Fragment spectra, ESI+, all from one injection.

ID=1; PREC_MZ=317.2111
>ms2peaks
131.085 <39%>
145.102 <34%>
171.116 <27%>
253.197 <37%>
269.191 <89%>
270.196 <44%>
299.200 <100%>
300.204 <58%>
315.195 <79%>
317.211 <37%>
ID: Composition C20H29O3+; not identified further. This scan alone may not settle the call. Eluted at 294 s.

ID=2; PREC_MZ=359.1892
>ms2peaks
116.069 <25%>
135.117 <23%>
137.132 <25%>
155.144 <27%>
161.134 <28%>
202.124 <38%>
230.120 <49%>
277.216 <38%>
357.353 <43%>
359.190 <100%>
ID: Fragments with one fitting formula: 137.132 C10H17+, 135.117 C10H15+. Eluted at 294 s.

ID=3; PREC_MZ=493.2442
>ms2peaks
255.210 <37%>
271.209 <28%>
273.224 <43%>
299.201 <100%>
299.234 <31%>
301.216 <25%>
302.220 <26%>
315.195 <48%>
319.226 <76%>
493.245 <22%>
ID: Best ion formula, uncertain: C26H37O9+. Eluted at 294 s.

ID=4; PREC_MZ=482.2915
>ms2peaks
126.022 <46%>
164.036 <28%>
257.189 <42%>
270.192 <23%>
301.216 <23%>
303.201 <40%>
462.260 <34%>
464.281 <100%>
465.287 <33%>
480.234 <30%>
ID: Losses from the precursor: H2O to 464.281. Eluted at 295 s.

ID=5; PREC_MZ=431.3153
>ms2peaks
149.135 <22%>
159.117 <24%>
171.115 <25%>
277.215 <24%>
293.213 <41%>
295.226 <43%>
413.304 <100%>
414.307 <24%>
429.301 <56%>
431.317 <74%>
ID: Composition C27H43O4+; not identified further. Eluted at 296 s.

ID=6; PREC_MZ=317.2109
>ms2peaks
121.102 <15%> C9H13+
131.084 <31%>
171.118 <15%> C13H15+
253.196 <46%> C19H25+ (CH2O2 + H2O lost)
269.188 <42%>
271.206 <32%> C19H27O+ (CH2O2 lost)
299.200 <100%> C20H27O2+ (H2O lost)
300.202 <33%>
315.195 <51%>
317.212 <48%> C20H29O3+ (precursor)
ID: Likely formula C20H28O3 ([M+H]+, ion C20H29O3+). Eluted at 296 s.
Candidates for C20H28O3 [M+H]+, with the chance of each: CC(C)(O)c1ccc2c(c1)CCC1C(C)(C(=O)O)CCCC21C (13%); 12-hydroxy-kaura-9(11),16-dien-18-oic acid, C=C1CC23CCC4C(C)(C(=O)O)CCCC4(C)C2=CC(O)C1C3 (5%); CC(C)c1ccc2c(c1)C(O)CC1C(C)(C(=O)O)CCCC21C (5%); not listed (77%)

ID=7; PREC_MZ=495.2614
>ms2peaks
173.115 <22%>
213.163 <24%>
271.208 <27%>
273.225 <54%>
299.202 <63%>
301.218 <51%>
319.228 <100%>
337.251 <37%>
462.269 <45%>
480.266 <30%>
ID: Best ion formula, uncertain: C26H39O9+. This scan alone may not settle the call. Eluted at 298 s.

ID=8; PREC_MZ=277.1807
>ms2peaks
109.065 <5%> C7H9O+
121.101 <8%> C9H13+
123.081 <9%> C8H11O+
139.114 <5%>
147.081 <3%> C10H11O+
213.164 <4%> C16H21+ (CH2O2 + H2O lost)
231.175 <17%> C16H23O+ (CH2O2 lost)
232.179 <3%>
275.164 <7%>
277.180 <100%> C17H25O3+ (precursor)
ID: [M+H]+ of C17H24O3; best candidate, uncertain: 13-Keto-8(14)-Podocarpen-18-oic acid, CC1(C(=O)O)CCCC2(C)C3CCC(=O)C=C3CCC12. Eluted at 298 s.
Candidates for C17H24O3 [M+H]+, with the chance of each: 13-Keto-8(14)-Podocarpen-18-oic acid, CC1(C(=O)O)CCCC2(C)C3CCC(=O)C=C3CCC12 (58%); CC1(C(=O)O)CCC2C(CCC3=CC(=O)CCC32C)C1 (4%); CC(C)=C1CC(C)(C(=O)O)C23CCCC12CC(=O)CC3 (3%); not listed (35%)

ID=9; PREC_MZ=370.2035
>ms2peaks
198.130 <5%>
199.134 <4%> C11H19O3+
209.114 <4%>
300.195 <100%> C19H26NO2+ (C3H2O2 lost)
301.199 <17%>
342.205 <26%> C21H28NO3+ (CO lost)
343.212 <10%>
368.319 <5%>
ID: Best ion formula, uncertain: C22H28NO4+. This scan alone may not settle the call. Eluted at 299 s.

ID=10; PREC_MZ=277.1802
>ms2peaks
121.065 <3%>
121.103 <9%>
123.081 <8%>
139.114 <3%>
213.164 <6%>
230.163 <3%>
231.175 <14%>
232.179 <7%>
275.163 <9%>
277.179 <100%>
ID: [M+H]+ of C17H24O3; best candidate, uncertain: 13-Keto-8(14)-Podocarpen-18-oic acid, CC1(C(=O)O)CCCC2(C)C3CCC(=O)C=C3CCC12. Eluted at 300 s.

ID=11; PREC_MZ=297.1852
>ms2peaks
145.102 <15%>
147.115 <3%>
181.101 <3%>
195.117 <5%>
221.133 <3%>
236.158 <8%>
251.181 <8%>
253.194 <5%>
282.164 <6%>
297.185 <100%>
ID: Composition C20H25O2+; not identified further. Eluted at 301 s.

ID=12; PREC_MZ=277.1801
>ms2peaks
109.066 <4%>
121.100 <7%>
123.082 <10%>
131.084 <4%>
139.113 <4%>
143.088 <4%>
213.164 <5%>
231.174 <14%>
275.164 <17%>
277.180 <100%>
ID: Composition C17H25O3+; not identified further. Eluted at 302 s.

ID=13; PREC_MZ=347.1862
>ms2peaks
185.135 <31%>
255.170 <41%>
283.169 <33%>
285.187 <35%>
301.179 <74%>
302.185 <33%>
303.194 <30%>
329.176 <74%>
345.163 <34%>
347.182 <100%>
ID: Losses from the precursor: H2O to 329.176, CH2O2 + H2O to 283.169, C6H10O5 to 185.135. Eluted at 302 s.

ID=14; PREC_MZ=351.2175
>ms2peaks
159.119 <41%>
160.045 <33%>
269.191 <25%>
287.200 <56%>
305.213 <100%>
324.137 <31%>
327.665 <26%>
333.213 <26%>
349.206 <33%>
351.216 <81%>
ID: Likely formula C20H30O5 ([M+H]+, ion C20H31O5+). Eluted at 303 s.

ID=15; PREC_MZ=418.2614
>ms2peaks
119.086 <38%> C9H11+
122.026 <99%> C3H8NO2S+
161.133 <40%> C12H17+
173.115 <72%>
179.143 <47%> C12H19O+
197.153 <68%> C12H21O2+
241.195 <50%> C18H25+
277.216 <40%> C18H29O2+
416.247 <100%>
418.264 <72%> C21H40NO5S+ (precursor)
ID: Best ion formula, uncertain: C21H40NO5S+. Eluted at 303 s.

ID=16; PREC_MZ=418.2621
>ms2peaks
119.086 <29%> C9H11+
122.029 <41%>
173.119 <42%> C12H15N+•
179.145 <68%>
241.195 <60%> C18H25+
279.232 <29%> C18H31O2+
287.203 <34%> C16H31O2S+
288.127 <34%> C13H22NO4S+
416.246 <54%>
418.260 <100%> C21H40NO5S+ (precursor)
ID: Best ion formula, uncertain: C21H40NO5S+. This scan alone may not settle the call. Eluted at 304 s.

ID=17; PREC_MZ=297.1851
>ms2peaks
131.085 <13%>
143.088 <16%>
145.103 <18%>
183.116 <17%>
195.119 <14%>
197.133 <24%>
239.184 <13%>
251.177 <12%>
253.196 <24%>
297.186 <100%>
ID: Best ion formula, uncertain: C20H25O2+. Eluted at 307 s.

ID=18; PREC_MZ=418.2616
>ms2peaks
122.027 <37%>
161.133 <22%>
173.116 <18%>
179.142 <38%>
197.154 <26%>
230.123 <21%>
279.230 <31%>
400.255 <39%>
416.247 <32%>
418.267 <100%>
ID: Fragments with one fitting formula: 161.133 C12H17+. Eluted at 308 s.

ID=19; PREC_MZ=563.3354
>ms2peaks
126.022 <7%> C2H8NO3S+
147.117 <2%> C11H15+
277.217 <5%> C18H29O2+
278.226 <2%>
379.247 <3%> C22H35O5+
437.335 <3%>
438.322 <19%> C25H44NO5+
439.327 <3%>
561.316 <2%>
563.336 <100%> C27H51N2O8S+ (precursor)
ID: Best ion formula, uncertain: C27H51N2O8S+. Eluted at 308 s.
Candidates for C27H50N2O8S [M+H]+, with the chance of each: C[N+](C)(C)CC(CC(=O)[O-])OC(=O)CCCCCCCC=CCCCCCCCC(=O)NCCS(=O)(=O)O (in silico) (18%); not listed (82%)

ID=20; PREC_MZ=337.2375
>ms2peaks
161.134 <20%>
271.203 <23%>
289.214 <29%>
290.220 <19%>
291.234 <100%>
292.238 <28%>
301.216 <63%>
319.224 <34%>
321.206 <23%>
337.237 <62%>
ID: Composition C20H33O4+; not identified further. Eluted at 308 s.

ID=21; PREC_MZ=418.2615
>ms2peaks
81.069 <39%> C6H9+
95.085 <31%> C7H11+
122.027 <100%> C3H8NO2S+
161.132 <31%> C12H17+
179.144 <41%> C12H19O+
197.155 <36%> C12H21O2+
277.220 <39%> C15H33O2S+
400.253 <53%> C21H38NO4S+ (H2O lost)
416.246 <53%>
418.262 <98%> C21H40NO5S+ (precursor)
ID: Best ion formula, uncertain: C21H40NO5S+. Eluted at 308 s.

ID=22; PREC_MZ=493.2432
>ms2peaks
187.113 <22%> C13H15O+
253.195 <50%> C19H25+
269.188 <29%>
271.205 <100%> C19H27O+
299.205 <45%>
315.197 <38%> C20H27O3+
317.210 <90%> C20H29O3+
447.242 <16%>
491.226 <20%>
493.245 <31%> C26H37O9+ (precursor)
ID: Likely formula C26H36O9 ([M+H]+, ion C26H37O9+). Eluted at 308 s.

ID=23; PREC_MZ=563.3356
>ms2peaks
126.022 <6%> C2H8NO3S+
144.104 <1%>
277.217 <4%> C18H29O2+
361.241 <2%> C19H37O4S+
379.244 <2%> C17H35N2O7+
402.227 <2%>
437.337 <3%> C25H45N2O4+
438.321 <16%> C25H44NO5+
439.325 <3%>
563.336 <100%> C27H51N2O8S+ (precursor)
ID: Best ion formula, uncertain: C27H51N2O8S+. Eluted at 309 s.
Candidates for C27H50N2O8S [M+H]+, with the chance of each: C[N+](C)(C)CC(CC(=O)[O-])OC(=O)CCCCCCCC=CCCCCCCCC(=O)NCCS(=O)(=O)O (in silico) (18%); not listed (82%)

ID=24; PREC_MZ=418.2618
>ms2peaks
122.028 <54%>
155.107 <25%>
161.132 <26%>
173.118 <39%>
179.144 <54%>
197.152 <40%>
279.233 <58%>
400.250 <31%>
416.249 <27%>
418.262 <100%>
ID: Best ion formula, uncertain: C21H40NO5S+. Eluted at 309 s.

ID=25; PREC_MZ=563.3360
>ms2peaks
126.022 <6%> C2H8NO3S+
135.119 <3%>
144.102 <3%> C7H14NO2+
277.216 <5%> C18H29O2+
379.249 <2%> C22H35O5+
402.229 <2%> C20H36NO5S+
437.339 <3%>
438.324 <19%>
439.324 <3%>
563.335 <100%> C27H51N2O8S+ (precursor)
ID: Best ion formula, uncertain: C27H51N2O8S+. Eluted at 310 s.
Candidates for C27H50N2O8S [M+H]+, with the chance of each: C[N+](C)(C)CC(CC(=O)[O-])OC(=O)CCCCCCCC=CCCCCCCCC(=O)NCCS(=O)(=O)O (in silico) (18%); not listed (82%)

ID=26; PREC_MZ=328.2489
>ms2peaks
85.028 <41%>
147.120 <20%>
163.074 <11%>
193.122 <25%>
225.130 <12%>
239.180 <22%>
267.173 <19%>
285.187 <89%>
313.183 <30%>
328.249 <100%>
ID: Best ion formula, uncertain: C18H34NO4+. This scan alone may not settle the call. Some main peaks are unassigned, so the spectrum may be mixed. Eluted at 310 s.

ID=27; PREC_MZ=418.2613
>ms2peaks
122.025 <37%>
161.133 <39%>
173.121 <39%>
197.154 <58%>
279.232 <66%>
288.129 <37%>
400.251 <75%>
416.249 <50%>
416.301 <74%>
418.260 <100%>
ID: Best ion formula, uncertain: C21H40NO5S+. Eluted at 311 s.

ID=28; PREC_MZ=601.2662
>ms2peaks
160.040 <4%> C9H6NO2+
285.125 <7%> C16H17N2O3+
299.139 <100%> C17H19N2O3+
300.143 <14%>
303.135 <24%> C16H19N2O4+
599.328 <4%>
601.262 <7%> C33H37N4O7+ (precursor)
ID: Likely formula C33H36N4O7 ([M+H]+, ion C33H37N4O7+). Eluted at 311 s.

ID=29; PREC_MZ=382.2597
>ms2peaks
85.027 <10%>
93.070 <4%> C7H9+
95.086 <7%> C7H11+
121.098 <5%>
160.043 <5%>
161.133 <8%> C12H17+
232.118 <43%> C10H18NO5+
245.144 <4%>
349.192 <5%>
382.259 <100%>
ID: Best ion formula, uncertain: C21H36NO5+. This scan alone may not settle the call. Eluted at 311 s.

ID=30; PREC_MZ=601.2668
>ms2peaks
285.123 <11%> C16H17N2O3+
287.143 <4%> C21H19O+
299.141 <100%> C17H19N2O3+
299.200 <6%> C20H27O2+
300.145 <18%>
303.134 <18%> C16H19N2O4+
304.148 <6%>
ID: Likely formula C33H36N4O7 ([M+H]+, ion C33H37N4O7+). Eluted at 312 s.

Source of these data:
Species: Mus musculus
Mass spectrometer: maXis
Preparation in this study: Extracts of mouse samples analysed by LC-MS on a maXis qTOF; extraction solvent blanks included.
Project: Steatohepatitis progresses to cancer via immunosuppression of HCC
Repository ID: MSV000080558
